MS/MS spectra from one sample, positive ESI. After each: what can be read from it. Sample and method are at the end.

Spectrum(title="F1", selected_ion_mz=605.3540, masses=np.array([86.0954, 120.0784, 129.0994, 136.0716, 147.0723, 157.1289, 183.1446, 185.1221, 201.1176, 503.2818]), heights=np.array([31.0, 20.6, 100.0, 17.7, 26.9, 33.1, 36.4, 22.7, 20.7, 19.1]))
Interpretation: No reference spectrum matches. No confident formula. tR 3.6 min.

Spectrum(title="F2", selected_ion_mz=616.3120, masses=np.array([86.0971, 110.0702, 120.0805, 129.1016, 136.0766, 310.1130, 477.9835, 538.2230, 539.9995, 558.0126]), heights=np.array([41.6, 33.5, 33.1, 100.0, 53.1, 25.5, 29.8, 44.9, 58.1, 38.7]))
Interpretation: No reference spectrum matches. No confident formula. Small ions: 136.0766 C8H10NO+, 86.0971 C5H12N+. Commonly read as 136.0766 (tyrosine immonium), 86.0971 (leucine or isoleucine immonium), though other structures fit. tR 3.9 min.

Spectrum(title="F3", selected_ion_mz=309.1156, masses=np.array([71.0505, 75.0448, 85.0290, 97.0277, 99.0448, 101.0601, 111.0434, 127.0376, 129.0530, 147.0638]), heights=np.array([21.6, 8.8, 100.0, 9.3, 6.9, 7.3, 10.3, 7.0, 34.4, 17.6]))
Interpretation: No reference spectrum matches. No confident formula. Losses from the precursor: C6H10O5 to 147.0638, C6H12O6 to 129.0530. Small ions: 101.0601 C5H9O2+, 99.0448 C5H7O2+, 85.0290 C4H5O2+, 75.0448 C3H7O2+. tR 4.0 min.

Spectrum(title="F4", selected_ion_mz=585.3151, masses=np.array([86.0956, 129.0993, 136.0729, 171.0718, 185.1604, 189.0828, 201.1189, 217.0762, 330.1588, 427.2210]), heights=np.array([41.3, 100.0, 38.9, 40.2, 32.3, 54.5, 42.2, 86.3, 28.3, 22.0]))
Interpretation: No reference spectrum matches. No confident formula. Small ions: 86.0956 C5H12N+. Commonly read as 86.0956 (leucine or isoleucine immonium), though other structures fit. tR 3.7 min.

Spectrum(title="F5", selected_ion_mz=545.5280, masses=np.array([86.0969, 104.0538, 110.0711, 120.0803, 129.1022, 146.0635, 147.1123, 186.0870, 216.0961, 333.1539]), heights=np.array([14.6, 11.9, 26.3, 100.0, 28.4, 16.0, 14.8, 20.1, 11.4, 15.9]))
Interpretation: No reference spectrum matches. No confident formula. Small ions: 147.1123 C6H15N2O2+, 110.0711 C5H8N3+, 86.0969 C5H12N+. Commonly read as 110.0711 (histidine immonium), though other structures fit. tR 4.0 min.

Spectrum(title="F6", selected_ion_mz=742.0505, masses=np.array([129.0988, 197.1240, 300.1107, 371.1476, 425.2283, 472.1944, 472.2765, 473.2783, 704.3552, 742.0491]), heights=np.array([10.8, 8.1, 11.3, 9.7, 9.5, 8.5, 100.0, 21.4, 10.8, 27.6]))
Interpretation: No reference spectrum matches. No confident formula. tR 3.7 min.

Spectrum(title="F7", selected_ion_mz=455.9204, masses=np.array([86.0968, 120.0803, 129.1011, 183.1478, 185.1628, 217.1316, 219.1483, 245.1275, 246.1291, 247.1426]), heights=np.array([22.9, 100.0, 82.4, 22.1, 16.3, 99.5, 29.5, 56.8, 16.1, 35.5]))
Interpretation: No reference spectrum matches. No confident formula. Small ions: 86.0968 C5H12N+. Commonly read as 86.0968 (leucine or isoleucine immonium), though other structures fit. tR 3.8 min.

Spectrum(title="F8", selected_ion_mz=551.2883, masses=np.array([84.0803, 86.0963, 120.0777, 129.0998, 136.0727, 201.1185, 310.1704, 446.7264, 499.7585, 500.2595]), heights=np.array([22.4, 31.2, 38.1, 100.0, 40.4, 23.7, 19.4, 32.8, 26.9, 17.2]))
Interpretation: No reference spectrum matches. No confident formula. Small ions: 86.0963 C5H12N+, 84.0803 C5H10N+. Commonly read as 86.0963 (leucine or isoleucine immonium), 84.0803 (lysine or pipecolate immonium), though other structures fit. tR 3.7 min.

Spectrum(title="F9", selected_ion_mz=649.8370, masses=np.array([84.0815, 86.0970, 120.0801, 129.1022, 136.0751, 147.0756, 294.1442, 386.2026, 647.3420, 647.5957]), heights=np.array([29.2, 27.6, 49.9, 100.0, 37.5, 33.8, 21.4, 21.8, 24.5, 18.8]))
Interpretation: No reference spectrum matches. No confident formula. Small ions: 147.0756 C5H11N2O3+, 86.0970 C5H12N+, 84.0815 C5H10N+. Commonly read as 86.0970 (leucine or isoleucine immonium), 84.0815 (lysine or pipecolate immonium), though other structures fit. tR 3.9 min.

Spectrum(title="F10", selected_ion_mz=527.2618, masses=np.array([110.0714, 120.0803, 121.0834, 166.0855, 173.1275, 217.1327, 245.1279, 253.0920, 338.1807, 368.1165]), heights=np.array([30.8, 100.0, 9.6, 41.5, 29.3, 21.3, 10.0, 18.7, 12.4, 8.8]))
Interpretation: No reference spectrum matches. No confident formula. tR 4.2 min.

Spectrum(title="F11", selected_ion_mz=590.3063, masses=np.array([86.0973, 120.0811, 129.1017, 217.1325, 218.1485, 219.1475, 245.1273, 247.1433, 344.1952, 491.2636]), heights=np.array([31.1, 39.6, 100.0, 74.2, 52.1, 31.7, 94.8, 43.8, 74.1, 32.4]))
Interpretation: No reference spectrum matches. No confident formula. Small ions: 86.0973 C5H12N+. Commonly read as 86.0973 (leucine or isoleucine immonium), though other structures fit. tR 4.2 min.

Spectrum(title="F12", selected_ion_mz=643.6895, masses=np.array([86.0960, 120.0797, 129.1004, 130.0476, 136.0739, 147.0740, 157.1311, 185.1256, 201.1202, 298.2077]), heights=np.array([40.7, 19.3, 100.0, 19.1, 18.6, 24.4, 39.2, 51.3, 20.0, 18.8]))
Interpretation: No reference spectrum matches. No confident formula. Small ions: 86.0960 C5H12N+. Commonly read as 86.0960 (leucine or isoleucine immonium), though other structures fit. tR 3.8 min.

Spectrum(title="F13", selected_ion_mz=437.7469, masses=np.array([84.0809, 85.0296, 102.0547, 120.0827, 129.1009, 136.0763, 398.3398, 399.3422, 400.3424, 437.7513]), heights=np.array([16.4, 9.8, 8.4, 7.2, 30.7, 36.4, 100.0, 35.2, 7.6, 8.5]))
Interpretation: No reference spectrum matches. No confident formula. Small ions: 136.0763 C8H10NO+, 102.0547 C4H8NO2+, 84.0809 C5H10N+. Commonly read as 136.0763 (tyrosine immonium), 84.0809 (lysine or pipecolate immonium), though other structures fit. tR 4.1 min.

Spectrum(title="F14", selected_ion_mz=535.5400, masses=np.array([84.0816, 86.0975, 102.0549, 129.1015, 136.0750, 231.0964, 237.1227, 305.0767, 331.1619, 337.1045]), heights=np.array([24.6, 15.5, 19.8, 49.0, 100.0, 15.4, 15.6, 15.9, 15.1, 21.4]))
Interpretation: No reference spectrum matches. No confident formula. Small ions: 102.0549 C4H8NO2+, 84.0816 C5H10N+. Commonly read as 84.0816 (lysine or pipecolate immonium), though other structures fit. tR 4.1 min.

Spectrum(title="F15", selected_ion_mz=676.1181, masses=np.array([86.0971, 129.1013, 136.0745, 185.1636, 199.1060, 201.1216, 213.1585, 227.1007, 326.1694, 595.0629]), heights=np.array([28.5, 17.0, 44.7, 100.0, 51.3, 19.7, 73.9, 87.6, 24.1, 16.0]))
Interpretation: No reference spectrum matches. No confident formula. Small ions: 86.0971 C5H12N+. Commonly read as 86.0971 (leucine or isoleucine immonium), though other structures fit. tR 3.9 min.

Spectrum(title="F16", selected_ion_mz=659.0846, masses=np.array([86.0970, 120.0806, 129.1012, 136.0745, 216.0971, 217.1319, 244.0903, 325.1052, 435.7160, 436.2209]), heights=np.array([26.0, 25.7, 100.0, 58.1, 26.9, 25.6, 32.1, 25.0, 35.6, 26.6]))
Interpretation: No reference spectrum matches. No confident formula. Small ions: 86.0970 C5H12N+. Commonly read as 86.0970 (leucine or isoleucine immonium), though other structures fit. tR 3.9 min.

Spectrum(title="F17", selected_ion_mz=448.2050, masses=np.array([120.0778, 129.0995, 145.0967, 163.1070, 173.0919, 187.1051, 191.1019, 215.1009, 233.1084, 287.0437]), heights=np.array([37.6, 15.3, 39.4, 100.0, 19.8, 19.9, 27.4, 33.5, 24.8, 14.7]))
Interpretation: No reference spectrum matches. No confident formula. Small ions: 173.0919 C7H13N2O3+, 163.1070 C6H15N2O3+, 145.0967 C6H13N2O2+. tR 3.7 min.

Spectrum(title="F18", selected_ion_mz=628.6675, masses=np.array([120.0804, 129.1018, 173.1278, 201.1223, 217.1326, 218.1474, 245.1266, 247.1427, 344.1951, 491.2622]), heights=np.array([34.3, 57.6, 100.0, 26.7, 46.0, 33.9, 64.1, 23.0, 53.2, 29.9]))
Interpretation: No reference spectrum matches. No confident formula. tR 4.2 min.

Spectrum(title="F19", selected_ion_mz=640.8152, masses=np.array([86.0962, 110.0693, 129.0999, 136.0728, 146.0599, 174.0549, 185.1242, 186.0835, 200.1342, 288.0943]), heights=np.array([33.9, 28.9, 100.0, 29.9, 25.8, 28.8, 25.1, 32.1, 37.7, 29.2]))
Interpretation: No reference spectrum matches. No confident formula. Small ions: 86.0962 C5H12N+. Commonly read as 86.0962 (leucine or isoleucine immonium), though other structures fit. tR 3.8 min.

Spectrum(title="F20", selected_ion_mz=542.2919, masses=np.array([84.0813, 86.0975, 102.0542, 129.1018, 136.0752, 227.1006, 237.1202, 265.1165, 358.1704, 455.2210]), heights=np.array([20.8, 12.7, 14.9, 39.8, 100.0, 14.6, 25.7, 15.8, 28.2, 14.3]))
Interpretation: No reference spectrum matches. No confident formula. Small ions: 102.0542 C4H8NO2+, 84.0813 C5H10N+. Commonly read as 84.0813 (lysine or pipecolate immonium), though other structures fit. tR 4.1 min.

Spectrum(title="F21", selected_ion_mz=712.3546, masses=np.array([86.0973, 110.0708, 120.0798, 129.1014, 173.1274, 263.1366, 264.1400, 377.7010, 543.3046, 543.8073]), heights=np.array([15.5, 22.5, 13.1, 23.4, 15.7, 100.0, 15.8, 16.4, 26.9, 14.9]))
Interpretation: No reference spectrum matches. No confident formula. Small ions: 110.0708 C5H8N3+, 86.0973 C5H12N+. Commonly read as 110.0708 (histidine immonium), 86.0973 (leucine or isoleucine immonium), though other structures fit. tR 3.9 min.

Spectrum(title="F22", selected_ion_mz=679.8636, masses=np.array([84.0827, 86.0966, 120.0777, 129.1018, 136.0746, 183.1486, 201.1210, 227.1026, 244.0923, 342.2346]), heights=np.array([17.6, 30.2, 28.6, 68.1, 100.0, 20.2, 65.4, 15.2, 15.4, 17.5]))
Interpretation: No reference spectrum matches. No confident formula. Small ions: 86.0966 C5H12N+. Commonly read as 86.0966 (leucine or isoleucine immonium), though other structures fit. tR 4.0 min.

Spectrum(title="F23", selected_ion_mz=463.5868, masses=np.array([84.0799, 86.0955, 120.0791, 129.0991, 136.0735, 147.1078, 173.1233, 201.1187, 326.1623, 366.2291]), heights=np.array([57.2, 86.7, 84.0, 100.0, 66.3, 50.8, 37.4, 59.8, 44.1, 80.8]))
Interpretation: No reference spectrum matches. No confident formula. Small ions: 84.0799 C5H10N+. Commonly read as 84.0799 (lysine or pipecolate immonium), though other structures fit. tR 3.5 min.

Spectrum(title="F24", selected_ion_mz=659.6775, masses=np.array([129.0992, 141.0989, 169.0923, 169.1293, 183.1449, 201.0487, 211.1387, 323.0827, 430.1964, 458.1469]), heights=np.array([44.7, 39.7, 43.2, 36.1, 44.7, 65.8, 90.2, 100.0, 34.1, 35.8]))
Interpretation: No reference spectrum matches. No confident formula. tR 3.7 min.

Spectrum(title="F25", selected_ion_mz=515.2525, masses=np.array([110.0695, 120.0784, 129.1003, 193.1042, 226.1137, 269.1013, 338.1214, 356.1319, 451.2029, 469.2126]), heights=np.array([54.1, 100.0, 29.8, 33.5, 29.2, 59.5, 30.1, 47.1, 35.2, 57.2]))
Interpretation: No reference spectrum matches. No confident formula. Losses from the precursor: C2H6O to 469.2126. tR 3.7 min.

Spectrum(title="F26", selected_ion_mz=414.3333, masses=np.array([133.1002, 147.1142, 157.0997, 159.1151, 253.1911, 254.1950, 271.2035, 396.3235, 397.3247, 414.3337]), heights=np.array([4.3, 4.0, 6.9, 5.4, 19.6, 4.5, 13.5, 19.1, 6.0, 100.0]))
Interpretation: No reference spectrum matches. Formula candidates: C22H44N3O4+ (45% of fragment height). Losses from the precursor: H2O to 396.3235. tR 3.9 min.

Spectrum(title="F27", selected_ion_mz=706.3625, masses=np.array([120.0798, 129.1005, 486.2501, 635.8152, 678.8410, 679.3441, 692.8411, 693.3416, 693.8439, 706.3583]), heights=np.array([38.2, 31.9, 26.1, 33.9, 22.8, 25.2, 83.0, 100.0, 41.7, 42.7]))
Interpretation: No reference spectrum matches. No confident formula. tR 3.8 min.

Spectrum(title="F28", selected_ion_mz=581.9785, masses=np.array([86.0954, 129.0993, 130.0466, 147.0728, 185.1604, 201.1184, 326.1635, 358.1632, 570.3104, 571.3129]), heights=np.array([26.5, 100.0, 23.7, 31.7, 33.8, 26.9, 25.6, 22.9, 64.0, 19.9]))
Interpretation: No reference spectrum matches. No confident formula. tR 3.5 min.

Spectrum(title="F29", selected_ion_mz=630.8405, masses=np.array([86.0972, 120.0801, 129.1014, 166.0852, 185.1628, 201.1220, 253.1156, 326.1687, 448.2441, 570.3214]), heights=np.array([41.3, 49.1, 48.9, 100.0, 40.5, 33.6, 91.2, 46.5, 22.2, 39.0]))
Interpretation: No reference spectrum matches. No confident formula. Small ions: 86.0972 C5H12N+. Commonly read as 86.0972 (leucine or isoleucine immonium), though other structures fit. tR 3.9 min.

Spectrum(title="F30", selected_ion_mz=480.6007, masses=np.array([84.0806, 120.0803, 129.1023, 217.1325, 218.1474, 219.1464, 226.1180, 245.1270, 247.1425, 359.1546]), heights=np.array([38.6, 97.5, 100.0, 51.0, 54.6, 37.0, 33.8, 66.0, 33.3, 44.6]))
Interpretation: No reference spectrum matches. No confident formula. Small ions: 84.0806 C5H10N+. Commonly read as 84.0806 (lysine or pipecolate immonium), though other structures fit. tR 4.2 min.

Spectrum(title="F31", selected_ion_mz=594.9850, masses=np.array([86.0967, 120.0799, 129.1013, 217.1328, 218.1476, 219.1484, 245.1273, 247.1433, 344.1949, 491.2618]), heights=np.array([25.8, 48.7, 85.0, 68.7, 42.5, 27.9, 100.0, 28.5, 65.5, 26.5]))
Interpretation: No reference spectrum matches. No confident formula. Small ions: 86.0967 C5H12N+. Commonly read as 86.0967 (leucine or isoleucine immonium), though other structures fit. tR 4.2 min.

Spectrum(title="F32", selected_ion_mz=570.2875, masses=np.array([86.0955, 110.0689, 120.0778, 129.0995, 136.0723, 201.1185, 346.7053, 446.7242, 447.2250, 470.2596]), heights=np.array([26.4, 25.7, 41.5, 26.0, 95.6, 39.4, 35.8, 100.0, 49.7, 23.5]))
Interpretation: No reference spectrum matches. No confident formula. tR 3.6 min.

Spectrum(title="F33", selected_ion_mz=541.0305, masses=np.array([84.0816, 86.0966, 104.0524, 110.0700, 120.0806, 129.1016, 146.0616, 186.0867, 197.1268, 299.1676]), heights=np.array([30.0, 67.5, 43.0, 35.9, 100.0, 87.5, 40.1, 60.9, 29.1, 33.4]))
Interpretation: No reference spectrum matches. No confident formula. Small ions: 86.0966 C5H12N+, 84.0816 C5H10N+. Commonly read as 86.0966 (leucine or isoleucine immonium), 84.0816 (lysine or pipecolate immonium), though other structures fit. tR 4.0 min.

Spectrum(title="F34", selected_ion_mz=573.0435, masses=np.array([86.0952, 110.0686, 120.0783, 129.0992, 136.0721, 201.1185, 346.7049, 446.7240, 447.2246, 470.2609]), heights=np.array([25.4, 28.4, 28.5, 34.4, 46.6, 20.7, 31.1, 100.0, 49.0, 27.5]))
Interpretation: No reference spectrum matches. No confident formula. tR 3.6 min.

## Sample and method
Source: Solanum tuberosum
Instrument: maXis
Study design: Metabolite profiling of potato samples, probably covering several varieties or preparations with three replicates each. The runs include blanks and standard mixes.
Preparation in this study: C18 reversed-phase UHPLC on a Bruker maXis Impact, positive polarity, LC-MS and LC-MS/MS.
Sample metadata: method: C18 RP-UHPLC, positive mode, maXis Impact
Study: Food potato 2018
